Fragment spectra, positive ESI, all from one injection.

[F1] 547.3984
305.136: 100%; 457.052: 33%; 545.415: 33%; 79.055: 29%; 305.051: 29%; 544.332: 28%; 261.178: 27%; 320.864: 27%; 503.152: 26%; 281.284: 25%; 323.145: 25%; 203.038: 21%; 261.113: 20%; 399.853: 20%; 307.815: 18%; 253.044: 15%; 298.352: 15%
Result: Tentative composition C33H55O6+. Some main peaks are unassigned, so the spectrum may be mixed. RT = 7.2 min

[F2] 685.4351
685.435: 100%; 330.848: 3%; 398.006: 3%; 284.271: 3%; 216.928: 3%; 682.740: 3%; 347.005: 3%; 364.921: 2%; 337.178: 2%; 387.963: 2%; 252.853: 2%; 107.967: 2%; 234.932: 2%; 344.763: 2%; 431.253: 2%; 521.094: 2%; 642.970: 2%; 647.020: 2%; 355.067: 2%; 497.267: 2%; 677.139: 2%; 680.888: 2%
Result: Tentative composition C42H63NaO4P+. This ion alone may not settle the call. RT = 7.2 min

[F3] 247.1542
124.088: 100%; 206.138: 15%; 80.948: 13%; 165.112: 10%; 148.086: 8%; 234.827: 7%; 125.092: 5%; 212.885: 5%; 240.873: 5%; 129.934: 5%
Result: Formula candidates: C13H19N4O+, score 0.33; C12H23O5+, score 0.32. RT = 6.9 min

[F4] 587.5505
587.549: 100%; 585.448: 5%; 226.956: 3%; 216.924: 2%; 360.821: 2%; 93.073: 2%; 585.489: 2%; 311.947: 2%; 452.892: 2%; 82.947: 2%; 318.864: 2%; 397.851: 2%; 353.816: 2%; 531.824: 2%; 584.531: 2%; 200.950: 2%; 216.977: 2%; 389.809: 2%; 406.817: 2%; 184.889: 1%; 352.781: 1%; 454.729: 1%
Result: Ion formula C36H72N2NaO2+; adduct and structure open. This ion alone may not settle the call. RT = 7.4 min

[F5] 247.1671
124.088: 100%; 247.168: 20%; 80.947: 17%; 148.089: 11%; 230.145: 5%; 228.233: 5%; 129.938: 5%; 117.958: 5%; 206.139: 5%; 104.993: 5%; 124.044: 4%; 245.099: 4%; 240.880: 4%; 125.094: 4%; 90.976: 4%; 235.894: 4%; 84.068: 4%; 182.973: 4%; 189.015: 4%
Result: Tentative composition C12H19N6+. This scan alone may not settle the call. Confidence 0.90. RT = 6.6 min.
Assigned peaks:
247.168 = precursor
206.139 = C10H16N5+ (C2H3N lost)
124.088 = C6H10N3+

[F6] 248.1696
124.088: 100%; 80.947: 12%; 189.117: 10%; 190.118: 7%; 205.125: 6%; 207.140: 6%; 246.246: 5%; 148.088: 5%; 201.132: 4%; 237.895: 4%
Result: Tentative composition C12H19N6+. What was isolated is the M+1 isotope of that ion. Confidence 0.80. RT = 6.9 min

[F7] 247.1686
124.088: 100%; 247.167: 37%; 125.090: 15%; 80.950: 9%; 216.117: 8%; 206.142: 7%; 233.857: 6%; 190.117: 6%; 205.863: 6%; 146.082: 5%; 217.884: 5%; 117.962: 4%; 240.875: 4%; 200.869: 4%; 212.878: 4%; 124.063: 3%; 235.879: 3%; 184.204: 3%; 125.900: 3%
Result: Ion formula C12H19N6+; adduct and structure open. This scan alone may not settle the call. Confidence 0.91. RT = 7.0 min.
Assigned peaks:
247.167 = precursor
124.088 = C6H10N3+

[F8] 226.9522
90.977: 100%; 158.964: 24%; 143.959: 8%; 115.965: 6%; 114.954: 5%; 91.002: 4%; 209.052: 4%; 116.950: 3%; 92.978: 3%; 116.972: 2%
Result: Reads as salt cluster ion (C3HO4F3Na3+). Confidence 0.97. RT = 7.5 min

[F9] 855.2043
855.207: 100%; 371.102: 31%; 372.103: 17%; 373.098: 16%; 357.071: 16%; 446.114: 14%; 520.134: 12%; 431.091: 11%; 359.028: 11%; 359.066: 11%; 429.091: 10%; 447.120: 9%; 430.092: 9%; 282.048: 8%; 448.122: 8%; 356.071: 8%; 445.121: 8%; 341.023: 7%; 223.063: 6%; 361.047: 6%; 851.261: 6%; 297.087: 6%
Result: Reads as siloxane background ion. This scan alone may not settle the call. Confidence 0.93. RT = 6.8 min

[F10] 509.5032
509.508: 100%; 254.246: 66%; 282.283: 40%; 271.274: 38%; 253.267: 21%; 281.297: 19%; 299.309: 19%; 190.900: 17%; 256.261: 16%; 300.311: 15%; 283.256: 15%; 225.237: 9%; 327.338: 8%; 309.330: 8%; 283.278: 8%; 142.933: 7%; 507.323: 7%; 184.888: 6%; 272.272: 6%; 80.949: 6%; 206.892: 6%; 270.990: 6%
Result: Ion formula C32H65N2O2+; adduct and structure open. This scan alone may not settle the call. RT = 7.1 min

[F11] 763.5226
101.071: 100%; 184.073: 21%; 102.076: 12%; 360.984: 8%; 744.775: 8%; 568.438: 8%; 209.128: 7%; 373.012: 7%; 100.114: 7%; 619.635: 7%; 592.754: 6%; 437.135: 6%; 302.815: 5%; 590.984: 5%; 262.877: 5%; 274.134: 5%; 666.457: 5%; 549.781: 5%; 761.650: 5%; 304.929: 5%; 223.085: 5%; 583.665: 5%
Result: Tentative composition C42H77NaO8P+. This ion alone may not settle the call. RT = 6.3 min

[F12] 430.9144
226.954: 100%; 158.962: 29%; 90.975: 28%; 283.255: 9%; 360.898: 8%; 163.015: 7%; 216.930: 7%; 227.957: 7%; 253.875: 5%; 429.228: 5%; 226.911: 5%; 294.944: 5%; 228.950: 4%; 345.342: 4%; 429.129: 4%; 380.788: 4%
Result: Reads as inorganic or metal-containing ion. Confidence 0.80. RT = 7.5 min

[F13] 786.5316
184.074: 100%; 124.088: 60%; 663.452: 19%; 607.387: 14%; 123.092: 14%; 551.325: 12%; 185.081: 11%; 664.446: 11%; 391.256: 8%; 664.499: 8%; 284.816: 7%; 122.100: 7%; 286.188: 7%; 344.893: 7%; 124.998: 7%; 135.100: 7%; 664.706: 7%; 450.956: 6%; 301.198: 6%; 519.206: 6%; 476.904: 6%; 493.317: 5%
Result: Tentative composition C42H77NO10P+. This scan alone may not settle the call. Confidence 0.75. RT = 6.4 min.
Assigned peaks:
663.452 = C35H68O9P+
493.317 = C28H45O7+
301.198 = C16H29O5+
185.081 = C9H13O4+
135.100 = C6H15O3+
124.998 = C2H6O4P+

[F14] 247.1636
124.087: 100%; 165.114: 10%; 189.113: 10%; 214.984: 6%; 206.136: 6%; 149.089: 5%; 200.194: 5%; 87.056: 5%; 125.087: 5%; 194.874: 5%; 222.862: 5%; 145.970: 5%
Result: Tentative composition C12H19N6+. This scan alone may not settle the call. Confidence 0.86. RT = 6.1 min.
Assigned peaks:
189.113 = C10H13N4+ (C2H6N2 lost)
165.114 = C8H13N4+ (C4H6N2 lost)
124.087 = C6H10N3+

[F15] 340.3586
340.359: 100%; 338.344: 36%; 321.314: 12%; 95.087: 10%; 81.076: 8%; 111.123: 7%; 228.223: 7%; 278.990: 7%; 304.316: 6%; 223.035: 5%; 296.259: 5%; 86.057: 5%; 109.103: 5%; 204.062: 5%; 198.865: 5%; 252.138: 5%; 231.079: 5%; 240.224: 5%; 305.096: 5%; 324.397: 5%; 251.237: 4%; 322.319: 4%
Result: Tentative composition C22H46NO+. This scan alone may not settle the call. RT = 6.3 min

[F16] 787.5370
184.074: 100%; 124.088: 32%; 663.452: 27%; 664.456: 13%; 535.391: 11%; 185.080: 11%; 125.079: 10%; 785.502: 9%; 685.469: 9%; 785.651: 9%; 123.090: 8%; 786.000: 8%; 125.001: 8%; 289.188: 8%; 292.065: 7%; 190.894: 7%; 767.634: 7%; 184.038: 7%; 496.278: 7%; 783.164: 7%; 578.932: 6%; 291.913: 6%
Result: Tentative composition C42H77NO10P+. What was isolated is the M+1 isotope of that ion. Confidence 0.54. RT = 6.4 min

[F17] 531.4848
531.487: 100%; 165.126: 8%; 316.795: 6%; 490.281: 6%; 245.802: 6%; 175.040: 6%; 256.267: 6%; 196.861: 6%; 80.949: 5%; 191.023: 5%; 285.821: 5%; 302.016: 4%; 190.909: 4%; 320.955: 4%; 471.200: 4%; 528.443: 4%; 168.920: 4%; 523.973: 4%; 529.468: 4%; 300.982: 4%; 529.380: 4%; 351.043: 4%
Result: Ion formula C32H64N2NaO2+; adduct and structure open. This ion alone may not settle the call. RT = 7.1 min

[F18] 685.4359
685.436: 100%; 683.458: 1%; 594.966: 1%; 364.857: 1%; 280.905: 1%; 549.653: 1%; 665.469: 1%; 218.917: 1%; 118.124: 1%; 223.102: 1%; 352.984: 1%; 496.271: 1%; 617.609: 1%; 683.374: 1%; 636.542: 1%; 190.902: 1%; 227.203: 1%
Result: Ion formula C42H63NaO4P+; adduct and structure open. This ion alone may not settle the call. RT = 6.3 min

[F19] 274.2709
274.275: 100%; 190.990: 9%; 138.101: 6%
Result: Tentative composition C16H36NO2+. This scan alone may not settle the call. RT = 7.0 min

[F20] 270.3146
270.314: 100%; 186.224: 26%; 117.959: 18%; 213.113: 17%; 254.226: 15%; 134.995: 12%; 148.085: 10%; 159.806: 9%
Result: Tentative composition C18H40N+. RT = 6.7 min

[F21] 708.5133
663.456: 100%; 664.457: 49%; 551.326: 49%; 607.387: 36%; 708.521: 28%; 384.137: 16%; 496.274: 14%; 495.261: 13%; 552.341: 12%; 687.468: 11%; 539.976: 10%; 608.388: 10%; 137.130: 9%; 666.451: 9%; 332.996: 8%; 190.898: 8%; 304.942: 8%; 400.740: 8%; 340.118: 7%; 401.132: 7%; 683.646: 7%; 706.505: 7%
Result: Tentative composition C37H75NO9P+. This scan alone may not settle the call. Confidence 0.67. RT = 6.3 min.
Assigned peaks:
708.521 = precursor
663.456 = C35H68O9P+ (C2H7N lost)

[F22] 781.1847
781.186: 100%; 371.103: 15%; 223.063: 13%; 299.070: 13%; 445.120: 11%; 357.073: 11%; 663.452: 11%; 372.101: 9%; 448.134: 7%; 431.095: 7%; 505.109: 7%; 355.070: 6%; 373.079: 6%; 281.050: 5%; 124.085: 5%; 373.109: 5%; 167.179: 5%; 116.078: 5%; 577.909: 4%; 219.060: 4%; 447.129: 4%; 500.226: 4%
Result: Fragments with one fitting formula: 167.179 C12H23+. RT = 6.4 min

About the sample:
Organism or sample type: Homo sapiens
Acquired on: maXis
Study: DrugMetabolism
